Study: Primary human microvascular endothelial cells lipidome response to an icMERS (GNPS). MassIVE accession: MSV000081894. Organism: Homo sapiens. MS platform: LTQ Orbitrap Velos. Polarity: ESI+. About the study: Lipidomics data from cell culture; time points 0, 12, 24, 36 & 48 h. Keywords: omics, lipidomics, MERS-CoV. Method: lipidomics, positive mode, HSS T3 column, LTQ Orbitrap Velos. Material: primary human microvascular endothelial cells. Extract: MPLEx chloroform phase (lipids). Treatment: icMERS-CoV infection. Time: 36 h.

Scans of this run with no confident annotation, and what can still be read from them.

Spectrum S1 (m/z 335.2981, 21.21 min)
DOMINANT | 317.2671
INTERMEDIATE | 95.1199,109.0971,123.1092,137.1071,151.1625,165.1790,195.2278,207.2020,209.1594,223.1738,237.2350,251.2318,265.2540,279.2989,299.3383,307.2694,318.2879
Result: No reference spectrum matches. No formula scored well.

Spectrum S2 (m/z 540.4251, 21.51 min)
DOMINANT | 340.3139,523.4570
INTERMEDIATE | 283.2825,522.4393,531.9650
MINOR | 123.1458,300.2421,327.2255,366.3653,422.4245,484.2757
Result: Composition C31H58NO6+; not identified further. This scan alone may not settle the call. Some main peaks are unassigned, so the spectrum may be mixed.

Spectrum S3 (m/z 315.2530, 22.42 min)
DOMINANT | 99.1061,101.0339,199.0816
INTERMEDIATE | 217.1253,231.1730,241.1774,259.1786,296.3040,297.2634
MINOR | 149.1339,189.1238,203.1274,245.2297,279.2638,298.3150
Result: Composition C18H35O4+; not identified further. This scan alone may not settle the call. Some main peaks are unassigned, so the spectrum may be mixed.

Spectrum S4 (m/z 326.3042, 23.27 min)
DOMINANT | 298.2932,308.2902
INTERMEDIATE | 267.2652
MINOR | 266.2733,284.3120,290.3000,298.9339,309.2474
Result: Composition C20H40NO2+; not identified further. This scan alone may not settle the call. Some main peaks are unassigned, so the spectrum may be mixed.

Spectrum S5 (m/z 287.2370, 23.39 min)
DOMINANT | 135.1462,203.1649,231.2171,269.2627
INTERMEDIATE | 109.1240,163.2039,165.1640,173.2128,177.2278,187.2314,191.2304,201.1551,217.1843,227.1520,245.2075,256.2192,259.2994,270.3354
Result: Composition C20H31O+; not identified further. This scan alone may not settle the call. Some main peaks are unassigned, so the spectrum may be mixed.

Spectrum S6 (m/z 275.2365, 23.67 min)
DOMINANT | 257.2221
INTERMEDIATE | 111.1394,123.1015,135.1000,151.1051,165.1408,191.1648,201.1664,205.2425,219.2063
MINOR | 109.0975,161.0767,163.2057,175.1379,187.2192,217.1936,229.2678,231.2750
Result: Tentative composition C19H31O+.

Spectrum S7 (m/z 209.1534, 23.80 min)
DOMINANT | 209.1539 [C13H21O2+ precursor]
INTERMEDIATE | 95.0853 [C7H11+ (C6H10O2 lost)],149.1326 [C11H17+ (C2H4O2 lost)],163.1481 [C12H19+ (CH2O2 lost)],173.1325 [C13H17+ (2 H2O lost)],191.1433 [C13H19O+ (H2O lost)]
MINOR | 93.0695 [C7H9+ (C6H12O2 lost)],100.1119,107.0854 [C8H11+ (C5H10O2 lost)],109.1010 [C8H13+ (C5H8O2 lost)],121.1012 [C9H13+ (C4H8O2 lost)],131.0855 [C10H11+ (C3H10O2 lost)],135.0804 [C9H11O+ (C4H10O lost)],139.1231,147.1170 [C11H15+ (C2H6O2 lost)],149.0234,149.0962 [C10H13O+ (C3H8O lost)],182.1904
Result: Ion C13H21O2+, likely [M+H]+ of C13H20O2; structure open. Estimated probability 0.75.

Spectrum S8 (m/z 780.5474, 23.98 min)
DOMINANT | 309.2787 [C20H37O2+]
INTERMEDIATE | 171.1381 [C10H19O2+],227.2007 [C14H27O2+]
MINOR | 99.0438,111.0439,133.0860,155.0704,199.1692
Result: Ion C40H78NO13+, likely [M+NH4]+ of C40H74O13; structure open. Estimated probability 0.83.
Possible structures for C40H74O13 [M+NH4]+ (probability): CCCCCCCCC=CCCCCCCCC(=O)OCCOCCOCCOCCOCCOCCOCCOCCOC(=O)CCCCC(=O)O (in silico) (0.19); none of these (0.81)
